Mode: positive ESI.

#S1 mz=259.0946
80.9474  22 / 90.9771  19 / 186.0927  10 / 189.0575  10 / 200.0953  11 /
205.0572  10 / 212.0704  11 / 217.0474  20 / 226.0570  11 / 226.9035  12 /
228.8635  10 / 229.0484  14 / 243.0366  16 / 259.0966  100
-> Ion formula C15H15O4+; adduct and structure open. This scan alone may not settle the call. Eluted at 12.9 min.

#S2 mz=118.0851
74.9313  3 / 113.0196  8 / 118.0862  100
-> Ion formula C5H12NO2+; adduct and structure open. This scan alone may not settle the call. Eluted at 12.1 min.

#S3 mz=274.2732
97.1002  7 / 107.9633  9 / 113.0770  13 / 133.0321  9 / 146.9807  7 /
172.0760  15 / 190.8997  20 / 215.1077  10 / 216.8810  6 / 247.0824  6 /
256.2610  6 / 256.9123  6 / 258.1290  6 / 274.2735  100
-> Best ion formula, uncertain: C16H36NO2+. This scan alone may not settle the call. Eluted at 12.9 min.

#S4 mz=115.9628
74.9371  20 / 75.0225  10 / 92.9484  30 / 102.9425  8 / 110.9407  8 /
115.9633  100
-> Likely inorganic or metal-containing ion. This scan alone may not settle the call. Estimated probability 0.71. Eluted at 12.9 min.

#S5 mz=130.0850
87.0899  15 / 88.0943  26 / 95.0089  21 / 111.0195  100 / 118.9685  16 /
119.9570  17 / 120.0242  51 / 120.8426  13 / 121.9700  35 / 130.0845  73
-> Best ion formula, uncertain: C6H12NO2+. This scan alone may not settle the call. Much of the strong signal is not assigned to this ion. Eluted at 12.7 min.

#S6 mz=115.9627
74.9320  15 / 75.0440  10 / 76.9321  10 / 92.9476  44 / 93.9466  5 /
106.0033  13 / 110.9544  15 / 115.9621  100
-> Likely inorganic or metal-containing ion. This scan alone may not settle the call. Estimated probability 0.70. Eluted at 11.8 min.

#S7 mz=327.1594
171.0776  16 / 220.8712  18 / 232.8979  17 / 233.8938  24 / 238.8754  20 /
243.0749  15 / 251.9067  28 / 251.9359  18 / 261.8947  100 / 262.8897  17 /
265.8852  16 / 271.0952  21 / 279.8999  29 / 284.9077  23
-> Best ion formula, uncertain: C20H23O4+. Much of the strong signal is not assigned to this ion. Eluted at 12.1 min.

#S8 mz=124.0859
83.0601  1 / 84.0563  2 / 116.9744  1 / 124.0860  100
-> Best ion formula, uncertain: C6H10N3+. This scan alone may not settle the call. Estimated probability 0.89. Eluted at 11.8 min.

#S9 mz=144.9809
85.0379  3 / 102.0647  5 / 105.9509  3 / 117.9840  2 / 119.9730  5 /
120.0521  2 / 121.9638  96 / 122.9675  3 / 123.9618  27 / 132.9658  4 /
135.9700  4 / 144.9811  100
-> Likely inorganic or metal-containing ion. This scan alone may not settle the call. Estimated probability 0.76. Eluted at 12.9 min.

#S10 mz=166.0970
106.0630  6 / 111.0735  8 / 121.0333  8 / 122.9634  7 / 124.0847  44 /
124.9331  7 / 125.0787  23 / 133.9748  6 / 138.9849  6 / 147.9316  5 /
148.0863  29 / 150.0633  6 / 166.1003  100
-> Precursor loses H2O to 148.0863, C2H2O to 124.0847. Eluted at 13.0 min.

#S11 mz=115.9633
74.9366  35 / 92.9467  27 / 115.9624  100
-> Likely inorganic or metal-containing ion. This scan alone may not settle the call. Estimated probability 0.77. Eluted at 12.4 min.

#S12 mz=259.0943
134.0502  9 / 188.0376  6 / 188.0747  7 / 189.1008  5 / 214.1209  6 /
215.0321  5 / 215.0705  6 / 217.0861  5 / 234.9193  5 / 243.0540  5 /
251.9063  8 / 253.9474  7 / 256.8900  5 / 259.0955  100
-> Ion formula C15H15O4+; adduct and structure open. This scan alone may not settle the call. Eluted at 12.2 min.

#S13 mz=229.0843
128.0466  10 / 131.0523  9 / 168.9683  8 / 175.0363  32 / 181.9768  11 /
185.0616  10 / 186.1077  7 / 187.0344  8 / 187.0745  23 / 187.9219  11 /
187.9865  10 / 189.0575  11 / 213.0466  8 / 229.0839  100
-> Ion formula C14H13O3+; adduct and structure open. This scan alone may not settle the call. Eluted at 12.0 min.

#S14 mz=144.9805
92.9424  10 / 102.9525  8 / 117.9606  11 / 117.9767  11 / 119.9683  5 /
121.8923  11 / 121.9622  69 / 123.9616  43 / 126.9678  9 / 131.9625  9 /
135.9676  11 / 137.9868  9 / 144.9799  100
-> Best ion formula, uncertain: C2H7ClO3P+. This scan alone may not settle the call. Eluted at 12.3 min.

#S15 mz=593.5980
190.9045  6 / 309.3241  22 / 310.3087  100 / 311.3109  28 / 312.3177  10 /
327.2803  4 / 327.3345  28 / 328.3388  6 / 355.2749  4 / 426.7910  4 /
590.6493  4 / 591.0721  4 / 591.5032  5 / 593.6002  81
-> Formula candidates: C38H77N2O2+, score 0.33. Eluted at 13.0 min.

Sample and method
Organism or sample type: Citrus sinensis
Mass spectrometer: maXis 4G
Preparation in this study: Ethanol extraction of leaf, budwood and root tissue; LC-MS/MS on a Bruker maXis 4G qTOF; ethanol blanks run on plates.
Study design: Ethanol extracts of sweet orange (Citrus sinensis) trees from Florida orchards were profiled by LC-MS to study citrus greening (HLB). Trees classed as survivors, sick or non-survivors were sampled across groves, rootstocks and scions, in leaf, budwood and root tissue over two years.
Strain: Valencia scion
Disease rating: 5
Setting: orchard grove
Genotype: rootstock Swingle
Material: Roots
Extract: ethanol
Data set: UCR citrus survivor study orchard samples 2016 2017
